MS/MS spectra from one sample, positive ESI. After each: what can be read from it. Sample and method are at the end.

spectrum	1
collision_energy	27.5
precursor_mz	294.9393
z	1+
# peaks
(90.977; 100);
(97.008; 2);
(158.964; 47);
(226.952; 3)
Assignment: Likely inorganic or metal-containing ion. (p = 0.80). Elutes at 951 s.

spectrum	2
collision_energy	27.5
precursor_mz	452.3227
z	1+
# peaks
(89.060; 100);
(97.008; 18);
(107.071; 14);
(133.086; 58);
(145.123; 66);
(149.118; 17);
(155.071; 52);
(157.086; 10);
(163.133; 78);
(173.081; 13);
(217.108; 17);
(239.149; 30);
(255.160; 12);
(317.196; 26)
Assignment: Likely Bis[2-(2-butoxyethoxy)ethyl] hexandioate, CCCCOCCOCCOC(=O)CCCCC(=O)OCCOCCOCCCC (C22H42O8, [M+NH4]+). (p = 0.72). Elutes at 948 s.
Peak assignments: 89.060: C4H9O2+ | 107.071: C4H11O3+ | 133.086: C6H13O3+ | 145.123: C8H17O2+ (piece *CCOCCOCCCC) | 149.118: C7H17O3+ | 155.071: C8H11O3+ | 157.086: C8H13O3+ | 163.133: C8H19O3+ (piece *OCCOCCOCCCC) | 173.081: C8H13O4+ | 217.108: C10H17O5+ | 239.149: C10H23O6+
Possible structures for C22H42O8 [M+NH4]+ (probability): Bis[2-(2-butoxyethoxy)ethyl] hexandioate, CCCCOCCOCCOC(=O)CCCCC(=O)OCCOCCOCCCC 72% | other 28%

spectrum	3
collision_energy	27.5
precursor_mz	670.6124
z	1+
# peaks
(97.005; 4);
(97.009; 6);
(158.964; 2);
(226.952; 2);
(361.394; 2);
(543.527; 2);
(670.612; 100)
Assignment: The ion is C42H81NNaO3+. This ion alone may not settle the call. Elutes at 949 s.

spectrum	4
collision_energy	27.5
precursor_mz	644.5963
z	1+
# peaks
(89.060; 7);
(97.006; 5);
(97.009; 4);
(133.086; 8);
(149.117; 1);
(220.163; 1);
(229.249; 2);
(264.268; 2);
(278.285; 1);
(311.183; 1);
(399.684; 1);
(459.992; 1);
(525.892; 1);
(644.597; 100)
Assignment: Tentatively the lipid Cer 40:1;O2 (C40H79NO3, [M+Na]+). This ion alone may not settle the call. (p = 0.51). Elutes at 952 s.
Peak assignments: 149.117: C7H17O3+ | 264.268: C18H34N+ | 278.285: C19H36N+ | 644.597: precursor

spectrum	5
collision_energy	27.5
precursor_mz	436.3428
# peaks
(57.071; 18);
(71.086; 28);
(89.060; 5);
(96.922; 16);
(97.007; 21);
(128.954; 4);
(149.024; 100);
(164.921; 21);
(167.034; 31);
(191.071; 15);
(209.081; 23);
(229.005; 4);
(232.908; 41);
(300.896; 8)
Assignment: [M+NH4]+ of C26H42O4; a weak lead is Diisononyl phthalate, CC(C)CCCCCCOC(=O)c1ccccc1C(=O)OCCCCCCC(C)C or something close to it. Class: Benzene and substituted derivatives. (p = 0.67). Elutes at 953 s.
Peak assignments: 57.071: C4H9+ | 71.086: C5H11+ | 149.024: C8H5O3+ | 167.034: C8H7O4+ | 191.071: C11H11O3+ | 209.081: C11H13O4+
Possible structures for C26H42O4 [M+NH4]+ (probability): Diisononyl phthalate, CC(C)CCCCCCOC(=O)c1ccccc1C(=O)OCCCCCCC(C)C 27% | 3-O-pentadecyl 1-O-propyl benzene-1,3-dicarboxylate, CCCCCCCCCCCCCCCOC(=O)c1cccc(C(=O)OCCC)c1 3% | Dinonyl phthalate, CCCCCCCCCOC(=O)c1ccccc1C(=O)OCCCCCCCCC 3% | Octyl decyl phthalate, CCCCCCCCCCOC(=O)c1ccccc1C(=O)OCCCCCCCC 3% | other 64%

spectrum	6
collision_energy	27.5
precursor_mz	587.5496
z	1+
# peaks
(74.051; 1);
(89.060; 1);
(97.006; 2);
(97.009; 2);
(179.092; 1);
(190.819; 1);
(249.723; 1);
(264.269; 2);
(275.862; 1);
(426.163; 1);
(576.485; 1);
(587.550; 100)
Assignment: The ion is C36H72N2NaO2+. This ion alone may not settle the call. Elutes at 949 s.

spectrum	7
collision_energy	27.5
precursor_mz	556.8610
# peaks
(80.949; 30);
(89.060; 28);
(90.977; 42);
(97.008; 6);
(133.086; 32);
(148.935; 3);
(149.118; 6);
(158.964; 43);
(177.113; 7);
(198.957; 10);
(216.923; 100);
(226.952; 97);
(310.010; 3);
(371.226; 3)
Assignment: Likely inorganic or metal-containing ion. (p = 0.80). Elutes at 948 s.

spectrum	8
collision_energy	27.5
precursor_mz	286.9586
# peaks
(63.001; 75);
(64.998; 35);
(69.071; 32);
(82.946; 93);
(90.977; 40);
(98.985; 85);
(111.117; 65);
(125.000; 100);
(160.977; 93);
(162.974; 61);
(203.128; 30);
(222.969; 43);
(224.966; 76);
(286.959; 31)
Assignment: The ion is C6H13Cl3O4P+. The selected precursor is its M+2 isotope peak. The spectrum may be mixed. Elutes at 949 s.

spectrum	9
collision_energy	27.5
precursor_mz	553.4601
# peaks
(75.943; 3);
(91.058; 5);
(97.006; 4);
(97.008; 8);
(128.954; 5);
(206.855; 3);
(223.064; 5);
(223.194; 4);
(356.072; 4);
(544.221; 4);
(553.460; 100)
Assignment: The ion is C35H62NaO3+. This ion alone may not settle the call. Elutes at 950 s.

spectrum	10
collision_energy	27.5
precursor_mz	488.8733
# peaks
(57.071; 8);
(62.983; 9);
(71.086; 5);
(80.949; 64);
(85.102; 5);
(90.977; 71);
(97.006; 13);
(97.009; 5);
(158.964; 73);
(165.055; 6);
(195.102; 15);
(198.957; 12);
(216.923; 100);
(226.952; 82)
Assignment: Likely inorganic or metal-containing ion. (p = 0.80). Elutes at 951 s.

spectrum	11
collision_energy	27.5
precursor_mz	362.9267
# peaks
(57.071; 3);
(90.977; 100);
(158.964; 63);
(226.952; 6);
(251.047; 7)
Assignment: Probably not a sample metabolite as such: salt cluster ion, C5H5O10Na6+. (p = 0.94). Elutes at 951 s.

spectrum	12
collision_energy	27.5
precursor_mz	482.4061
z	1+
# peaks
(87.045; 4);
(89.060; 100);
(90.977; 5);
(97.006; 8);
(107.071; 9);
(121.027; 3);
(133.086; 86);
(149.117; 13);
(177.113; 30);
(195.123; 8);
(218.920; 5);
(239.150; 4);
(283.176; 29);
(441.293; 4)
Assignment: C25H56NO7+; most likely C25H52O7 as [M+NH4]+. No structure assigned. (p = 0.90). Elutes at 949 s.
Peak assignments: 107.071: C4H11O3+ | 149.117: C7H17O3+ | 195.123: C8H19O5+ | 239.150: C10H23O6+ | 283.176: C12H27O7+
Possible structures for C25H52O7 [M+NH4]+ (probability): CCCCCCCCCCCCCOCCOCCOCCOCCOCCOCCO 27% | CCCCCCCCCCCC(C)OCCOCCOCCOCCOCCOCCO (in silico) 8% | other 65%

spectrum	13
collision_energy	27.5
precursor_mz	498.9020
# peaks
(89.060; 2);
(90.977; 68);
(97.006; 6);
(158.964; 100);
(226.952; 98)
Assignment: Probably not a sample metabolite as such: salt cluster ion, C7H3O10F6Na6+. (p = 0.96). Elutes at 953 s.

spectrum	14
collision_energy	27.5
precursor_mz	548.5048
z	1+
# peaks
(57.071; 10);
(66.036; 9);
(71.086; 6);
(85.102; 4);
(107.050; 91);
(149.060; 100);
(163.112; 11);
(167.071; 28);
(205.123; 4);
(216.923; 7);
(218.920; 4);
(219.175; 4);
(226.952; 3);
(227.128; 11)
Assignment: [M+NH4]+ of C35H62O3; probably Irganox 1076, CCCCCCCCCCCCCCCCCCOC(=O)CCc1cc(C(C)(C)C)c(O)c(C(C)(C)C)c1 or a near isomer. (p = 0.83). Elutes at 951 s.
Peak assignments: 57.071: C4H9+ | 71.086: C5H11+ | 85.102: C6H13+ | 107.050: C7H7O+ | 149.060: C9H9O2+ | 163.112: C11H15O+ | 167.071: C9H11O3+ | 219.175: C15H23O+
Possible structures for C35H62O3 [M+NH4]+ (probability): Irganox 1076, CCCCCCCCCCCCCCCCCCOC(=O)CCc1cc(C(C)(C)C)c(O)c(C(C)(C)C)c1 83% | other 17%

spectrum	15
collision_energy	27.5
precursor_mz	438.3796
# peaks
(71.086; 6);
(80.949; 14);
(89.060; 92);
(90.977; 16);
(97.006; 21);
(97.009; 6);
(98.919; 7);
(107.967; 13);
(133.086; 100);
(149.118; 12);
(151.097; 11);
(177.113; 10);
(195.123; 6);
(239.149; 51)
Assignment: C23H52NO6+; most likely C23H48O6 as [M+NH4]+. No structure assigned. Class: Organooxygen compounds. (p = 0.90). Elutes at 949 s.
Peak assignments: 71.086: C5H11+ | 149.118: C7H17O3+ | 151.097: C6H15O4+ | 195.123: C8H19O5+ | 239.149: C10H23O6+
Possible structures for C23H48O6 [M+NH4]+ (probability): 2-[2-[2-[2-(2-tridecoxyethoxy)ethoxy]ethoxy]ethoxy]ethanol, CCCCCCCCCCCCCOCCOCCOCCOCCOCCO 30% | CCCCCCCCCCCC(C)OCCOCCOCCOCCOCCO (in silico) 7% | other 63%

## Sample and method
Organism or sample type: Homo sapiens
Acquired on: Thermo Q Exactive Orbitrap
Treatment: adipogenic differentiation cocktail
Material: Adipocyte spheroids
Strain: TERT-hWA
Time: day 0
Extract: hexane phase
Method: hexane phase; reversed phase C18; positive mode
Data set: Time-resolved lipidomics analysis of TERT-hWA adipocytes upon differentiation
